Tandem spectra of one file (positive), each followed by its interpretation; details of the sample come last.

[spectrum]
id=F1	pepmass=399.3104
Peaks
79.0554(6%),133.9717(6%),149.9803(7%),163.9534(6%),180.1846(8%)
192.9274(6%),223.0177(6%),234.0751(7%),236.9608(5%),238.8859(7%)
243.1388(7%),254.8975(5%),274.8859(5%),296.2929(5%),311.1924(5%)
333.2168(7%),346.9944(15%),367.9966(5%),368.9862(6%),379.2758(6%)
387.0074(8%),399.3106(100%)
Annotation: Tentative composition C21H44NaO5+. This ion alone may not settle the call. RT 6.6 min.

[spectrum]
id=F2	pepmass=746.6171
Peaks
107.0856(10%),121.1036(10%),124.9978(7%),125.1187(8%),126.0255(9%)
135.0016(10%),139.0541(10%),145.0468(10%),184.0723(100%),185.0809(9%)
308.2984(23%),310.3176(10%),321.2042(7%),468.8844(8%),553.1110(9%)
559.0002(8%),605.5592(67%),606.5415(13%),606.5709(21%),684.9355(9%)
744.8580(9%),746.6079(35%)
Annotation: C41H85N3O6P+; most likely C41H81N2O6P as [M+NH4]+. No structure assigned. RT 6.8 min.
Peak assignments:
  107.0856 = C8H11+
  124.9978 = C4HN2O3+
  139.0541 = C11H7+

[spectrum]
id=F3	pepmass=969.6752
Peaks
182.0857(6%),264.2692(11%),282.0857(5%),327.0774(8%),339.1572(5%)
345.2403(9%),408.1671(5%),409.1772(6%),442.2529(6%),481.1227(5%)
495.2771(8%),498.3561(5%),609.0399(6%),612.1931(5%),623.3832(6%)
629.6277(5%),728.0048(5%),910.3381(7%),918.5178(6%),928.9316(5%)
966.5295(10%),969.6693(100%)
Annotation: Tentative composition C48H98NaO17+. This ion alone may not settle the call. RT 6.4 min.

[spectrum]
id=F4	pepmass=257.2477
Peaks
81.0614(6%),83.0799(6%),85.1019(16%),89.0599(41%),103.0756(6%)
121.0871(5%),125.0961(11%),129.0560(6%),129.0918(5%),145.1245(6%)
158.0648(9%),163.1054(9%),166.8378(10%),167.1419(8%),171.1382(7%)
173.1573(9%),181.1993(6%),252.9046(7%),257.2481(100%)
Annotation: C16H33O2+; most likely C16H32O2 as [M+H]+. No structure assigned. RT 7.5 min.

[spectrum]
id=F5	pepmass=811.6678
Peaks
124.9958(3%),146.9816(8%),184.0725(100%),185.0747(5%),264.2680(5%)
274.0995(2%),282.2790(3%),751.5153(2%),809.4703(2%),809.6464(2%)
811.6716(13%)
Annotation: Tentatively the lipid SM 42:3;O2 (C47H91N2O6P, [M+H]+). RT 7.0 min.
Peak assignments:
  184.0725 = C5H15NO4P+
  264.2680 = C18H34N+
  811.6716 = C47H92N2O6P+ (precursor)

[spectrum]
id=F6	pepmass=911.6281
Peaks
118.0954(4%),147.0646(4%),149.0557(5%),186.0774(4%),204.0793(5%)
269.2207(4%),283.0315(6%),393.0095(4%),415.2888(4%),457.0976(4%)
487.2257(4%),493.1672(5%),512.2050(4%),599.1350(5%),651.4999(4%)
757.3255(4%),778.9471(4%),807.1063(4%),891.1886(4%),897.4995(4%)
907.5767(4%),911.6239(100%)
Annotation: Tentative composition C45H92NaO16+. This ion alone may not settle the call. RT 6.2 min.

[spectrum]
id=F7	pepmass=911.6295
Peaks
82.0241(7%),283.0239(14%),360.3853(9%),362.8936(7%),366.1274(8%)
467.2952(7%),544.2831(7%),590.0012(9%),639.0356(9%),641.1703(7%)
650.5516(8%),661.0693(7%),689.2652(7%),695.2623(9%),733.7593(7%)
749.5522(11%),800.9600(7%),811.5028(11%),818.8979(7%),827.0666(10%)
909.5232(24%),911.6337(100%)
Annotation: Tentative composition C45H92NaO16+. This ion alone may not settle the call. RT 6.2 min.

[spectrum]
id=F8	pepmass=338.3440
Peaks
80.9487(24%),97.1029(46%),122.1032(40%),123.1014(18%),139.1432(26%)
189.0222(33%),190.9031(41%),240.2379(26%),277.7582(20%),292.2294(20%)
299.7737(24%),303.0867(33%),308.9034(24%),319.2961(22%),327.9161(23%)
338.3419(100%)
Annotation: Tentative composition C22H44NO+. This scan alone may not settle the call. RT 7.6 min.

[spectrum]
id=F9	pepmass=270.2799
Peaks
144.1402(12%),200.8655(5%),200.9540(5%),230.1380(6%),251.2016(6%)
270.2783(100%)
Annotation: Tentative composition C17H36NO+. RT 7.5 min.

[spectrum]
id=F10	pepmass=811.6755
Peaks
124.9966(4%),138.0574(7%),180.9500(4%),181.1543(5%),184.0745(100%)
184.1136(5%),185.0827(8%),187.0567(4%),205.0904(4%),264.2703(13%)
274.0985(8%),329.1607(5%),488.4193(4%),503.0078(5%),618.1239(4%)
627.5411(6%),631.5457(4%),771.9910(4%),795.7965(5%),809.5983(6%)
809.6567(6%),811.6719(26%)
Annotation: Tentatively the lipid SM 42:3;O2 (C47H91N2O6P, [M+H]+). This scan alone may not settle the call. RT 6.4 min.
Peak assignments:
  184.1136 = C13H14N+
  264.2703 = C18H34N+
  329.1607 = C15H26N2O4P+
  811.6719 = C47H92N2O6P+ (precursor)

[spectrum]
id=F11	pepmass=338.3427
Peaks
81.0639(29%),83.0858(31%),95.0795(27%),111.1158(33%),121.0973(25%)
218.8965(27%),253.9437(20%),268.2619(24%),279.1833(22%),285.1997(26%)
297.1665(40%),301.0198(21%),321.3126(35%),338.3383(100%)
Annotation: C22H44NO+; most likely C22H43NO as [M+H]+. No structure assigned. RT 7.0 min.

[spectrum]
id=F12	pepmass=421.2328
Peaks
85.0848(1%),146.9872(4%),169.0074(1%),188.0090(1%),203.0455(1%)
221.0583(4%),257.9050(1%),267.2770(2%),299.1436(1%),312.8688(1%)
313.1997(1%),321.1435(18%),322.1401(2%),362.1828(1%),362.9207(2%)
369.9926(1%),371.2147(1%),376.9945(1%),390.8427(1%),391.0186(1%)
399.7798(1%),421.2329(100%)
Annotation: Tentatively Tri(butoxyethyl)phosphate, CCCCOCCOP(=O)(OCCOCCCC)OCCOCCCC (C18H39O7P, [M+Na]+). Class: Organic phosphoric acids and derivatives. RT 6.0 min.
Peak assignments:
  321.1435 = C12H27NaO6P+
  421.2329 = C18H39NaO7P+ (precursor)
Candidates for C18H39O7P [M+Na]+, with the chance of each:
  Tri(butoxyethyl)phosphate, CCCCOCCOP(=O)(OCCOCCCC)OCCOCCCC (72%)
  other (28%)

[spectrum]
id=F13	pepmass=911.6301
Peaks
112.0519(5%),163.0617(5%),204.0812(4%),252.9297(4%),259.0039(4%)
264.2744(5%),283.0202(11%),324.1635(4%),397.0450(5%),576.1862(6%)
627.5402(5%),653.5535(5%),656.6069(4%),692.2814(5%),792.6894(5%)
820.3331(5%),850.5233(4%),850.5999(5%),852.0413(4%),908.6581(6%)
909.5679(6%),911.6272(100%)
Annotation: The ion is C45H92NaO16+. This ion alone may not settle the call. RT 6.2 min.

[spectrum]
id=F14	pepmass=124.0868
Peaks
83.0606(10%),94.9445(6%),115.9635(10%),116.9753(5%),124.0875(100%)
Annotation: The ion is C6H10N3+. RT 7.7 min.

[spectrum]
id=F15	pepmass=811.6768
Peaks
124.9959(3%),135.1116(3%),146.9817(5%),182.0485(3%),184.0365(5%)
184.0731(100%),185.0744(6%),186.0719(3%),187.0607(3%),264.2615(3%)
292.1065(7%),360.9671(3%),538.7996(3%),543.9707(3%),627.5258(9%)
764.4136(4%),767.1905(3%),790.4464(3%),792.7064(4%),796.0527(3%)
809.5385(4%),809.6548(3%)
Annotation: Likely the lipid SM 42:3;O2 (C47H91N2O6P, [M+H]+). This scan alone may not settle the call. RT 6.7 min.
Peak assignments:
  184.0365 = C4H11NO5P+
  184.0731 = C5H15NO4P+
  627.5258 = C36H72N2O4P+

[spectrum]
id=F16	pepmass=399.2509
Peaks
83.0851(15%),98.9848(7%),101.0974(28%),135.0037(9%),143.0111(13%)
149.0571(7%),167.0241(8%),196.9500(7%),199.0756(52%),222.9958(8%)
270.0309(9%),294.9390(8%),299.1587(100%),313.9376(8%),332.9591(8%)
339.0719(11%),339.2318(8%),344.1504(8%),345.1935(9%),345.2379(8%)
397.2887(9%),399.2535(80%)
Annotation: Tentative composition C18H40O7P+. RT 6.0 min.

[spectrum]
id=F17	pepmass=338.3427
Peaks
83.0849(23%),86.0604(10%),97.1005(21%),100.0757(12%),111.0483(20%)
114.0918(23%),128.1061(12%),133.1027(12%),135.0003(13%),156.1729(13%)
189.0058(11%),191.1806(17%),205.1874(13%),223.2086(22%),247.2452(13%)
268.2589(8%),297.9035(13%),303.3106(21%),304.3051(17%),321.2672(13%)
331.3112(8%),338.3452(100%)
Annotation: C22H44NO+; most likely C22H43NO as [M+H]+. No structure assigned. RT 7.0 min.

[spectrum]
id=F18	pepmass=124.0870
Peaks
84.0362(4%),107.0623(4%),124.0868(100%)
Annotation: Tentative composition C6H10N3+. This scan alone may not settle the call. RT 7.4 min.

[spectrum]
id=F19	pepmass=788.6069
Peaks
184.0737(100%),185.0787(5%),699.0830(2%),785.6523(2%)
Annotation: Tentative composition C44H85NO8P+. What was isolated is the M+2 isotope of that ion. RT 6.3 min.

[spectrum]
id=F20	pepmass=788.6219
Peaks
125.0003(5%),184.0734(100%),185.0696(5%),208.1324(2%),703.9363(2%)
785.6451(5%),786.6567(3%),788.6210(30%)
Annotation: C44H87NO8P+; most likely C44H86NO8P as [M+H]+. No structure assigned. Class: Glycerophospholipids. RT 6.2 min.
Peak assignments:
  125.0003 = C2H6O4P+
  184.0734 = C5H15NO4P+
  788.6210 = C44H87NO8P+ (precursor)

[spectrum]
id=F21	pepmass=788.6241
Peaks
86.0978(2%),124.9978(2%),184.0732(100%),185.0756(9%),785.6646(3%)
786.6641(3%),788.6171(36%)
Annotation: Tentative composition C44H87NO8P+. This scan alone may not settle the call. RT 6.4 min.
Peak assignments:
  184.0732 = C5H15NO4P+
  788.6171 = C44H87NO8P+ (precursor)

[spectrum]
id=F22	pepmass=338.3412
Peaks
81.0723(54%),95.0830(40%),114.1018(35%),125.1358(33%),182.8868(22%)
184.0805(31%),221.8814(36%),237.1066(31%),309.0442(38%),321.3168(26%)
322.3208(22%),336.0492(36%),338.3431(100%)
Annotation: The ion is C22H44NO+. This scan alone may not settle the call. RT 7.6 min.

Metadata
Mass spectrometer: impact
Sample: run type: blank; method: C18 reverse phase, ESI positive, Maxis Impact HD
Dataset: Malawi Legume Study
